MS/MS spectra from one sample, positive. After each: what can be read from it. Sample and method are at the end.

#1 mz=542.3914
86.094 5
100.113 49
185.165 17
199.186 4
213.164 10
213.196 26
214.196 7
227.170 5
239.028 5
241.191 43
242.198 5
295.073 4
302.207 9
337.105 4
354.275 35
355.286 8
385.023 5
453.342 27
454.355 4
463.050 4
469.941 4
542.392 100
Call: Tentative composition C27H52N5O6+. Elutes at 185 s.
Peaks: 542.392 precursor | 453.342 C24H45N4O4+ loss of C3H7NO2 | 355.286 C21H39O4+ | 354.275 C19H36N3O3+ | 302.207 C14H28N3O4+ | 242.198 C11H24N5O+ | 241.191 C13H25N2O2+ | 213.196 C12H25N2O+ | 213.164 C16H21+ | 185.165 C10H21N2O+ | 100.113 C6H14N+

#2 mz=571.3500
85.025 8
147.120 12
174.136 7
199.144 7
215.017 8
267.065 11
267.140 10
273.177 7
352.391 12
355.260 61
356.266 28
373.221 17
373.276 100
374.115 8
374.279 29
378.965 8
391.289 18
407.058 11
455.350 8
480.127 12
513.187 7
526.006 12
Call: Tentative composition C30H51O10+. Elutes at 245 s.

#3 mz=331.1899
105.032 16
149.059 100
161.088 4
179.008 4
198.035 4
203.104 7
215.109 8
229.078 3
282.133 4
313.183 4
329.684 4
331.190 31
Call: Ion formula C20H27O4+; adduct and structure open. This scan alone may not settle the call. Elutes at 252 s.
Peaks: 331.190 precursor | 149.059 C9H9O2+

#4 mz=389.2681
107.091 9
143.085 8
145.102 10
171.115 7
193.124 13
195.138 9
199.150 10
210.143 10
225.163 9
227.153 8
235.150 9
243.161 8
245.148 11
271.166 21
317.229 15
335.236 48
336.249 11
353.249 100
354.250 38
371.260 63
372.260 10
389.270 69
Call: Tentatively 7-Ketodeoxycholic acid, CC(CCC(=O)O)C1CCC2C3C(=O)CC4CC(O)CCC4(C)C3CC(O)C12C (C24H38O5, [M+H-H2O]+). Likely class: Steroids and steroid derivatives. Elutes at 254 s.
Peaks: 389.270 precursor | 371.260 C24H35O3+ loss of H2O | 353.249 C24H33O2+ loss of 2 H2O | 335.236 C24H31O+ loss of 3 H2O | 317.229 C24H29+ loss of H8O4 | 243.161 C13H23O4+ | 225.163 C17H21+ | 199.150 C15H19+ | 195.138 C12H19O2+ | 193.124 C12H17O2+ | 145.102 C11H13+
Possible structures (probability): 7-Ketodeoxycholic acid, CC(CCC(=O)O)C1CCC2C3C(=O)CC4CC(O)CCC4(C)C3CC(O)C12C as [M+H-H2O]+ (68%) | CC(CCC(=O)O)C1CCC2C3=CCC4CC(O)CCC4(C)C3=CC(O)C21C as [M+H]+ (4%) | not listed (28%)

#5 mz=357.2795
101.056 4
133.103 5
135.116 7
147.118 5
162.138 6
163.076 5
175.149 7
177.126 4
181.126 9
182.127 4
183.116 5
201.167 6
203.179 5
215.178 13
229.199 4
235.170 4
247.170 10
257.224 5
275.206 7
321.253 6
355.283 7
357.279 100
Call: Tentative composition C24H37O2+. Elutes at 262 s.

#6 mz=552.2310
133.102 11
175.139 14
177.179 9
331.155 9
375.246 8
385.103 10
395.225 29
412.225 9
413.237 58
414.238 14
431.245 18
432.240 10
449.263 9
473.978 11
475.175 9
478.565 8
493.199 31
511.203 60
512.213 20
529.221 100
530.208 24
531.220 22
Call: By mass alone: 133.102 C10H13+. No confident formula. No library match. Elutes at 262 s.

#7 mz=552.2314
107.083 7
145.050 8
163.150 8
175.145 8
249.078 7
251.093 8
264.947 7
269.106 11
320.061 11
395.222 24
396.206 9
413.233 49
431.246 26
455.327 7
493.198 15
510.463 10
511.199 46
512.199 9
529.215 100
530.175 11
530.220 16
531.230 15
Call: No confident formula. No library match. Elutes at 263 s.

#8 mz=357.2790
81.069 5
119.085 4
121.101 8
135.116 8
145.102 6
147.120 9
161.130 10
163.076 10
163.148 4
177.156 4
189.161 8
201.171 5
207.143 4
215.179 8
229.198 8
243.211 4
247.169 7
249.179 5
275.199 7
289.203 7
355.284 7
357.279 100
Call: Ion formula C24H37O2+; adduct and structure open. May be an in-source fragment. Elutes at 264 s.

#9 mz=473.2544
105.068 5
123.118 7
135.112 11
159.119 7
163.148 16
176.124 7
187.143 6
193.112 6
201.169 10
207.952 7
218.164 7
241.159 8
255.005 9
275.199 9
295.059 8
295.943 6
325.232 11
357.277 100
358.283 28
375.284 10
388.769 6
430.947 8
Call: Tentative composition C24H41O7S+. Much of the strong signal is not assigned to this ion. Elutes at 264 s.

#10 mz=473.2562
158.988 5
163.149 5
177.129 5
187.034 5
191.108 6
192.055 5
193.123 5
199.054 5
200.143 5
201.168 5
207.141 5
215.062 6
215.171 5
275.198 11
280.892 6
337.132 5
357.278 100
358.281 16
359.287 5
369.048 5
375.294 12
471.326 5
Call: Ion C24H41O7S+, likely [M+H]+ of C24H40O7S; structure open. Much of the strong signal is not assigned to this ion. Elutes at 265 s.

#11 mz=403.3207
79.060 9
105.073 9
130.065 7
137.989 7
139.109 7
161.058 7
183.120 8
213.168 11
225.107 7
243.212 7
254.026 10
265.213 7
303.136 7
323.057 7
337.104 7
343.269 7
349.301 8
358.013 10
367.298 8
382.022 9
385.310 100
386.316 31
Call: Tentative composition C26H43O3+. Elutes at 268 s.
Peaks: 385.310 C26H41O2+ loss of H2O | 367.298 C26H39O+ loss of 2 H2O | 243.212 C18H27+

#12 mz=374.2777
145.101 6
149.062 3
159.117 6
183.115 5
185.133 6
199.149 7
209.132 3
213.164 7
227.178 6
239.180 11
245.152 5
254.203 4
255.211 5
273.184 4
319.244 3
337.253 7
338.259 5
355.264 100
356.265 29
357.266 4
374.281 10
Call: By mass alone: 159.117 C12H15+. Ranked ion formulas (unconfirmed): C22H36N3O2+ (73% of fragment height). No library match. Elutes at 273 s.

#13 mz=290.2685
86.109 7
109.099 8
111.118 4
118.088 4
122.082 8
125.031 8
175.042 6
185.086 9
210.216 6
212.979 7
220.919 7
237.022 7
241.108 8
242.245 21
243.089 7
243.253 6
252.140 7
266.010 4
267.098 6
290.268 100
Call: Tentative composition C16H36NO3+. This scan alone may not settle the call. Elutes at 281 s.

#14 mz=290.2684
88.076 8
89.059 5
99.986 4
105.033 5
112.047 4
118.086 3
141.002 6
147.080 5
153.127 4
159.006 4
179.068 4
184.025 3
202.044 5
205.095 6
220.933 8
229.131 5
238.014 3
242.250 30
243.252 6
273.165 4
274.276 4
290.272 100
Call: Tentative composition C16H36NO3+. This scan alone may not settle the call. Elutes at 281 s.

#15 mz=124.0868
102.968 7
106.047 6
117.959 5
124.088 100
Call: Tentative composition C6H10N3+. Elutes at 283 s.

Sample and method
Source: Homo sapiens
MS platform: impact
Preparation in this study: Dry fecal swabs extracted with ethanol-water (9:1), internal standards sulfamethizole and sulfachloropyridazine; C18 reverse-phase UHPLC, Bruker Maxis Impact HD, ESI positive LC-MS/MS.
Material: feces
Time: day 0
Extract: ethanol-water (9:1)
Method: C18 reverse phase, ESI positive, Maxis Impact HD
Clinical group: healthy
Project: Malawi Legume Study
Accession: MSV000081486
